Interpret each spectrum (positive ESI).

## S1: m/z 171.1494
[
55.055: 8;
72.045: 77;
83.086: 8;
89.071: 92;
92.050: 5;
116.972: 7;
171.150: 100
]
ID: Ion C9H19N2O+, likely [M+H]+ of C9H18N2O; structure open. Confidence 0.90. tR 9.6 min.
Peak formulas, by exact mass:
55.055: C4H7+ (C5H12N2O lost)
72.045: C3H6NO+ (C6H13N lost)
83.086: C6H11+ (C3H8N2O lost)
89.071: C3H9N2O+ (C6H10 lost)
92.050: C6H6N+ (C3H13NO lost)
171.150: precursor
Candidates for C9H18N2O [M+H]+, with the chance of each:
28% 3-Cyclohexyl-1,1-dimethylurea, CN(C)C(=O)NC1CCCCC1
72% something else

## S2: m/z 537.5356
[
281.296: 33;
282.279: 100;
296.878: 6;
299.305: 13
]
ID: [M+H]+ of C34H68N2O2; a weak lead is N-[2-(hexadecanoylamino)ethyl]hexadecanamide, CCCCCCCCCCCCCCCC(=O)NCCNC(=O)CCCCCCCCCCCCCCC or something close to it. Likely class: Fatty Acyls. Confidence 0.56. tR 11.4 min.
Peak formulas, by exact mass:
281.296: C18H37N2+
282.279: C18H36NO+
299.305: C18H39N2O+
Candidates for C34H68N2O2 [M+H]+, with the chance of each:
56% N-[2-(hexadecanoylamino)ethyl]hexadecanamide, CCCCCCCCCCCCCCCC(=O)NCCNC(=O)CCCCCCCCCCCCCCC
4% 2-hexyl-N-[2-(2-hexyldecanoylamino)ethyl]decanamide, CCCCCCCCC(CCCCCC)C(=O)NCCNC(=O)C(CCCCCC)CCCCCCCC
40% something else

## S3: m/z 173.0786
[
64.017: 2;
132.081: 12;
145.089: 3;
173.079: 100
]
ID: Reads as inorganic or metal-containing ion. This scan alone may not settle the call. Confidence 0.76. tR 11.7 min.

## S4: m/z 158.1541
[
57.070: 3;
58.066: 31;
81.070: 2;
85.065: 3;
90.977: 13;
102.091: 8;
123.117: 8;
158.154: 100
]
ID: [M+H]+ of C9H19NO, probably 2,2,6,6-Tetramethyl-4-piperidinol, CC1(C)CC(O)CC(C)(C)N1. Confidence 0.75. tR 11.7 min.
Peak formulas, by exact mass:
57.070: C4H9+ (C5H11NO lost)
58.066: C3H8N+ (C6H12O lost)
81.070: C6H9+ (C3H11NO lost)
85.065: C5H9O+ (C4H11N lost)
102.091: C5H12NO+ (C4H8 lost)
123.117: C9H15+ (H2O + NH3 lost)
158.154: precursor
Candidates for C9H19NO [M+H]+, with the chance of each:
75% 2,2,6,6-Tetramethyl-4-piperidinol, CC1(C)CC(O)CC(C)(C)N1
25% something else

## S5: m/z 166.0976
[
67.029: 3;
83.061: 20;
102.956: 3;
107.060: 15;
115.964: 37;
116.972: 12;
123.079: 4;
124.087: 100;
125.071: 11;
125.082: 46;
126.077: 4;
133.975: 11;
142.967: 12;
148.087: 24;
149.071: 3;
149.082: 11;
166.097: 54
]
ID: Ion C8H12N3O+, likely [M+H]+ of C8H11N3O; structure open. Confidence 0.77. tR 11.7 min.
Peak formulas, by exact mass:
83.061: C4H7N2+ (C4H5NO lost)
107.060: C6H7N2+ (C2H5NO lost)
124.087: C6H10N3+ (C2H2O lost)
125.071: C6H9N2O+ (C2H3N lost)
148.087: C8H10N3+ (H2O lost)
166.097: precursor
Candidates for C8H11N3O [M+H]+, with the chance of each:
9% 1-(4,6-dimethyl-1,3,5-triazin-2-yl)propan-2-one, CC(=O)Cc1nc(C)nc(C)n1
5% N-(4,6-dimethylpyrimidin-2-yl)acetamide, CC(=O)Nc1nc(C)cc(C)n1
86% something else

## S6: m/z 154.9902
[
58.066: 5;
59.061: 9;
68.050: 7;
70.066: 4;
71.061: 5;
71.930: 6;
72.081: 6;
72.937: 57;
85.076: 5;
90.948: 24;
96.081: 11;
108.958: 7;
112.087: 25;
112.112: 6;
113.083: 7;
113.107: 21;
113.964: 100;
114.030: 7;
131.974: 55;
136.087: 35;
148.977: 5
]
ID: Reads as inorganic or metal-containing ion. Confidence 0.80. tR 11.8 min.

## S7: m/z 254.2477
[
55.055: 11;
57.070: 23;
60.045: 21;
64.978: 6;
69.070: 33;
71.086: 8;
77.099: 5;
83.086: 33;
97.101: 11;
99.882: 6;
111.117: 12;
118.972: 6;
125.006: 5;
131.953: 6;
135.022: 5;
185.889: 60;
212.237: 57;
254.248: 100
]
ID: The ion is C16H32NO+. Confidence 1.00. tR 11.8 min.
Peak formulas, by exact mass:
55.055: C4H7+ (C12H25NO lost)
57.070: C4H9+ (C12H23NO lost)
60.045: C2H6NO+ (C14H26 lost)
69.070: C5H9+ (C11H23NO lost)
71.086: C5H11+ (C11H21NO lost)
83.086: C6H11+ (C10H21NO lost)
97.101: C7H13+ (C9H19NO lost)
111.117: C8H15+ (C8H17NO lost)
212.237: C14H30N+ (C2H2O lost)
254.248: precursor
Candidates, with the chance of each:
18% N-[(Z)-tetradec-9-enyl]acetamide, CCCCC=CCCCCCCCCNC(C)=O as [M+H]+
11% N-(3-hydroxytetradecan-2-yl)acetamide, CCCCCCCCCCCC(O)C(C)NC(C)=O as [M+H-H2O]+
71% something else

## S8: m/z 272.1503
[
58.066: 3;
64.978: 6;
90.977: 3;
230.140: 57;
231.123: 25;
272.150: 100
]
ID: Ion formula probably C14H18N5O+. This scan alone may not settle the call. Confidence 0.71. tR 11.8 min.
Peak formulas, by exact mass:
58.066: C3H8N+
230.140: C12H16N5+ (C2H2O lost)
272.150: precursor

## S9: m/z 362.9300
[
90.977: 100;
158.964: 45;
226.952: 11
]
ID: Reads as salt cluster ion (C2H9O10SNa6+). Confidence 0.97. tR 11.8 min.

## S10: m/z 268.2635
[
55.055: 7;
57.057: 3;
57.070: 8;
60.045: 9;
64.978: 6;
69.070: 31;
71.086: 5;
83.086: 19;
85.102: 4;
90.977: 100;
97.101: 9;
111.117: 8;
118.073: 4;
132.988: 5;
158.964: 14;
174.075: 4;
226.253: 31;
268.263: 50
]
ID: Ion formula probably C17H34NO+. tR 11.8 min.

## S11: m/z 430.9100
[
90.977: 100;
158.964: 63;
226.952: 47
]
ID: Reads as inorganic or metal-containing ion. Confidence 0.80. tR 11.8 min.

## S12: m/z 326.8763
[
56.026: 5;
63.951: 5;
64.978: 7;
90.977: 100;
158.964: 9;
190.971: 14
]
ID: Reads as salt cluster ion (C2H4O4Cl2F3Na3K+). Confidence 0.97. tR 11.8 min.

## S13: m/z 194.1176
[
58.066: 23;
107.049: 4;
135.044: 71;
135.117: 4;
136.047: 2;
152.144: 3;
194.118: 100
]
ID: [M]+ of C11H16NO2; best candidate, uncertain: (4-carboxyphenyl)methyl-trimethylazanium, C[N+](C)(C)Cc1ccc(C(=O)O)cc1. Confidence 0.58. tR 11.8 min.
Peak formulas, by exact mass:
58.066: C3H8N+ (C8H8O2 lost)
107.049: C7H7O+ (C4H9NO lost)
135.044: C8H7O2+ (C3H9N lost)
135.117: C10H15+ (CHNO2 lost)
194.118: precursor
Candidates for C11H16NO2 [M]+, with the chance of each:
58% (4-carboxyphenyl)methyl-trimethylazanium, C[N+](C)(C)Cc1ccc(C(=O)O)cc1
6% (3-carboxyphenyl)methyl-trimethylazanium, C[N+](C)(C)Cc1cccc(C(=O)O)c1
36% something else

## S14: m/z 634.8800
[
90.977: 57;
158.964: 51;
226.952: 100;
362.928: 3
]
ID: Reads as inorganic or metal-containing ion. Confidence 0.80. tR 11.8 min.

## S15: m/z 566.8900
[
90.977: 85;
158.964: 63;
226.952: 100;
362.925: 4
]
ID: Reads as inorganic or metal-containing ion. Confidence 0.80. tR 11.8 min.

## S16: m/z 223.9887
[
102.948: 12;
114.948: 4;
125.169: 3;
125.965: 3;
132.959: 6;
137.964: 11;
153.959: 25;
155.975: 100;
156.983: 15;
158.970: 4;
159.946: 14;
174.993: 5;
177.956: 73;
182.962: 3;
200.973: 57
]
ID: Reads as inorganic or metal-containing ion. Confidence 0.80. tR 11.8 min.

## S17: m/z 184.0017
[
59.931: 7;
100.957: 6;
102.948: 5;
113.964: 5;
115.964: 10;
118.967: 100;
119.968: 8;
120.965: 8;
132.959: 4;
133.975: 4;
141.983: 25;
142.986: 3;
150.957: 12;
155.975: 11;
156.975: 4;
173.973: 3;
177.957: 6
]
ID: Reads as inorganic or metal-containing ion. Confidence 0.80. tR 11.8 min.

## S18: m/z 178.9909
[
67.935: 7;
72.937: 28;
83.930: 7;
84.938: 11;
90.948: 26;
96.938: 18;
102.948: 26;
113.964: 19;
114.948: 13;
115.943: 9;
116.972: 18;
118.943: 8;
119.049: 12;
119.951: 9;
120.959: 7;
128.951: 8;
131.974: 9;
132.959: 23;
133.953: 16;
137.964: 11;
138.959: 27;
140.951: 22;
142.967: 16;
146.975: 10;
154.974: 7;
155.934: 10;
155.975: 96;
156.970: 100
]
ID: Reads as inorganic or metal-containing ion. Confidence 0.80. tR 11.8 min.

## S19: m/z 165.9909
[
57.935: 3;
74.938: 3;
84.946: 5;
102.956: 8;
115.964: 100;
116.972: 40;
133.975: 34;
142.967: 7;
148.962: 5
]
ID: Reads as inorganic or metal-containing ion. Confidence 0.80. tR 11.8 min.

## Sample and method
Organism: Mus musculus
MS platform: Q Exactive
Method: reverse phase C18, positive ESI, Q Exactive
Extract: methanol-water (1:1)
Project: ABX 3D Mouse Plates 1-16
Tags: 3DMouse
MassIVE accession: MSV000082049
